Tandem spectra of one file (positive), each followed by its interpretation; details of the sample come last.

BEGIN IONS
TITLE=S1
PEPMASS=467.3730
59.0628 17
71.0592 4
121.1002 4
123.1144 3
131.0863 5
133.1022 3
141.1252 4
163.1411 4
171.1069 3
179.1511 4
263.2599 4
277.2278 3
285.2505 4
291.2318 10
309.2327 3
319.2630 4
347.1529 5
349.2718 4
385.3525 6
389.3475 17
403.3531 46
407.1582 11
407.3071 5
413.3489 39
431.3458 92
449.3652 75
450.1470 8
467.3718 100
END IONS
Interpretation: Tentative composition C28H51O5+. Observed at 1.1 min.

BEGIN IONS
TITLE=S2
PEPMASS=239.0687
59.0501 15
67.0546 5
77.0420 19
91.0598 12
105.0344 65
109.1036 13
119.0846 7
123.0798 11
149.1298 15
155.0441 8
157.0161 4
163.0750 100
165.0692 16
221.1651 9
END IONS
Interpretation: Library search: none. Formula candidates: C10H12ClN4O+ (56% of fragment height). Low-mass fragments fit 67.0546 C5H7+, 59.0501 C3H7O+. Observed at 1.1 min.

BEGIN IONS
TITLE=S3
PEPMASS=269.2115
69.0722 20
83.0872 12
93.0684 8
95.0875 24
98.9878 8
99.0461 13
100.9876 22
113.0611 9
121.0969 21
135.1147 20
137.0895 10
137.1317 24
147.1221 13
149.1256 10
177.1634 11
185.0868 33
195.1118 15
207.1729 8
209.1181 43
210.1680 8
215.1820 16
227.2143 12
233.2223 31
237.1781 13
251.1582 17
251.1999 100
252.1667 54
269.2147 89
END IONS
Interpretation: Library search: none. No confident formula. Mass differences fit H2O to 251.1999. Low-mass fragments fit 137.1317 C10H17+. Observed at 1.1 min.

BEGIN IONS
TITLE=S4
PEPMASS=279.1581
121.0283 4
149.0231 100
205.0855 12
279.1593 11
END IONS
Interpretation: [M+H]+ of C16H22O4; a weak lead is Dibutyl phthalate, CCCCOC(=O)c1ccccc1C(=O)OCCCC or something close to it. (p = 0.57). Observed at 1.1 min.
Ranked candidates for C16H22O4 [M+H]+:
0.34 Dibutyl phthalate, CCCCOC(=O)c1ccccc1C(=O)OCCCC
0.12 Diisobutyl phthalate, CC(C)COC(=O)c1ccccc1C(=O)OCC(C)C
0.07 Octyl hydrogen phthalate, CCCCCCCCOC(=O)c1ccccc1C(=O)O
0.04 Butyl isobutyl phthalate, CCCCOC(=O)c1ccccc1C(=O)OCC(C)C
0.03 1-O-ethyl 2-O-(2-ethylbutyl) benzene-1,2-dicarboxylate, CCOC(=O)c1ccccc1C(=O)OCC(CC)CC (in silico)
0.40 other
Peak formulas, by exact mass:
m/z 149.0231 C8H5O3+
m/z 205.0855 C12H13O3+
m/z 279.1593 C16H23O4+ (precursor)

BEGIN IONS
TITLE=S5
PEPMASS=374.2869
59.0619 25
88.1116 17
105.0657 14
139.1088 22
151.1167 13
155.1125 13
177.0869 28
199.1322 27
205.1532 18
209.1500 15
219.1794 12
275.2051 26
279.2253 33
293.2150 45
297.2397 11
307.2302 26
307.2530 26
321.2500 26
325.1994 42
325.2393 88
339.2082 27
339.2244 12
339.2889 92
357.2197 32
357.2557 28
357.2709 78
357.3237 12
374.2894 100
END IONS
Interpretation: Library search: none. No confident formula. Low-mass fragments fit 88.1116 C5H14N+. Observed at 1.1 min.

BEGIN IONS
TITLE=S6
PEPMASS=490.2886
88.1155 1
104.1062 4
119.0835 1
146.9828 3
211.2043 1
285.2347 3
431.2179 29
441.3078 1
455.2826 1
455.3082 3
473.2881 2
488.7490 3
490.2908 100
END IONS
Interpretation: Probably LPC 14:0, C22H46NO7P, as [M+Na]+. (p = 0.90). Observed at 1.1 min.
Peak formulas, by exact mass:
m/z 104.1062 C5H14NO+
m/z 211.2043 C14H27O+
m/z 431.2179 C19H37NaO7P+
m/z 490.2908 C22H46NNaO7P+ (precursor)

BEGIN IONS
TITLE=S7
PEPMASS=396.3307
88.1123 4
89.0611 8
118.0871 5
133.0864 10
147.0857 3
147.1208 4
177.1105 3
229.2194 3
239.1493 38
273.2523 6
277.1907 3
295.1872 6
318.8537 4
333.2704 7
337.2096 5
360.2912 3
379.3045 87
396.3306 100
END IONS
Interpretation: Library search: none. No confident formula. Mass differences fit NH3 to 379.3045. Low-mass fragments fit 133.0864 C6H13O3+, 118.0871 C5H12NO2+. Observed at 1.2 min.

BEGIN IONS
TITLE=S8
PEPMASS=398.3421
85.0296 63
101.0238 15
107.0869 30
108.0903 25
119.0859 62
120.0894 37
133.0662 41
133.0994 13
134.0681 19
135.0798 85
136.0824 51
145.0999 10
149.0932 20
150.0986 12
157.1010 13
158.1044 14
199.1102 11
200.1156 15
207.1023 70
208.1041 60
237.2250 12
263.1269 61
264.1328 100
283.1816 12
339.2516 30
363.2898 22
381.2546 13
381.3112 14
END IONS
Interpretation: Tentative composition C27H44NO+. Observed at 1.2 min.

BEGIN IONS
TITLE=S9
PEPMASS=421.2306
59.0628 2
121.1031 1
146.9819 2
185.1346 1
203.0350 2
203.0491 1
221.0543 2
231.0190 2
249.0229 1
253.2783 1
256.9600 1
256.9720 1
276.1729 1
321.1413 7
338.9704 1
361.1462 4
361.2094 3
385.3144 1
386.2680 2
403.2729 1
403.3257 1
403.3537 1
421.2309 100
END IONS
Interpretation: [M+Na]+ of C18H39O7P; best candidate, uncertain: Tri(butoxyethyl)phosphate, CCCCOCCOP(=O)(OCCOCCCC)OCCOCCCC. Observed at 1.2 min.

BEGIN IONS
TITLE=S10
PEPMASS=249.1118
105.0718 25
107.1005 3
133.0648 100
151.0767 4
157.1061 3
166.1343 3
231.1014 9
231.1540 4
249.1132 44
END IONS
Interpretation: Tentative composition C14H17O4+. This spectrum alone may not be enough to confirm it. (p = 0.70). Observed at 1.2 min.
Peak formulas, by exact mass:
m/z 133.0648 C9H9O+
m/z 231.1014 C14H15O3+
m/z 249.1132 C14H17O4+ (precursor)

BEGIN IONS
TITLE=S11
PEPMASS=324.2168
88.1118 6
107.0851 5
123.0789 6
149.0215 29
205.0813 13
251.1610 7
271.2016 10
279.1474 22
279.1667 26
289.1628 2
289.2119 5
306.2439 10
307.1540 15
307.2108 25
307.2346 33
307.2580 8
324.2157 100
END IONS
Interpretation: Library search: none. No confident formula. Low-mass fragments fit 107.0851 C8H11+, 88.1118 C5H14N+. Observed at 1.2 min.

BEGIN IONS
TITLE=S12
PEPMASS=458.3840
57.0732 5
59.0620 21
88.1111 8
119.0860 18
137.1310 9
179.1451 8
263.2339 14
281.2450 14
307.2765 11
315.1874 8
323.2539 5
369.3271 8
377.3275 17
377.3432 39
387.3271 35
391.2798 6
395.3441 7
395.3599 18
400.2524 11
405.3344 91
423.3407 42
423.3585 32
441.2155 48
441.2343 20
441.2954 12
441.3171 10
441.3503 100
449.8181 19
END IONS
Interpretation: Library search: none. No confident formula. Low-mass fragments fit 119.0860 C9H11+, 88.1111 C5H14N+. Observed at 1.2 min.

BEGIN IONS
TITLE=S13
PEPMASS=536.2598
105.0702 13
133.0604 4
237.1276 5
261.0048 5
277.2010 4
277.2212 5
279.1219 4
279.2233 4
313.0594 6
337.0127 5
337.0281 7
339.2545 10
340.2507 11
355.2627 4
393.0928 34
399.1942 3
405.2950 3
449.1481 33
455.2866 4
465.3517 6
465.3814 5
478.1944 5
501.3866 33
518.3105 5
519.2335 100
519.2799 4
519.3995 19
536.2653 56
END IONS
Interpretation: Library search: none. No confident formula. Mass differences fit NH3 to 519.2335. Low-mass fragments fit 105.0702 C8H9+. Observed at 1.2 min.

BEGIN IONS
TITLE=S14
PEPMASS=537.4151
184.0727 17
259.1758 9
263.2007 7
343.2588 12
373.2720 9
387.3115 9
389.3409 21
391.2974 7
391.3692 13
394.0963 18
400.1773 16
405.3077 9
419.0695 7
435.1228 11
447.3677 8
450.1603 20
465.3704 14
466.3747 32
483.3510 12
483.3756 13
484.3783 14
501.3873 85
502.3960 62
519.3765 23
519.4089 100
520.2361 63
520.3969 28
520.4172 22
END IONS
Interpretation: Tentative composition C32H57O6+. Observed at 1.2 min.

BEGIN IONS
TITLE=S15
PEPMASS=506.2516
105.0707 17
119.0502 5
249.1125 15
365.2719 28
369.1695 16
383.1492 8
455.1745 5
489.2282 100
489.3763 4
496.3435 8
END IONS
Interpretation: Tentative composition C30H36NO6+. (p = 0.57). Observed at 1.5 min.
Peak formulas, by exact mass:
m/z 105.0707 C8H9+
m/z 249.1125 C14H17O4+
m/z 369.1695 C22H25O5+
m/z 383.1492 C22H23O6+
m/z 489.2282 C30H33O6+

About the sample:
Sample metadata: method: positive mode; run type: pooled QC
Study: Metabolomics Workbench ST000753 - GNPS - Comparison of the metabolome and lipidome of wild type and mdx/mTR mice
Keywords: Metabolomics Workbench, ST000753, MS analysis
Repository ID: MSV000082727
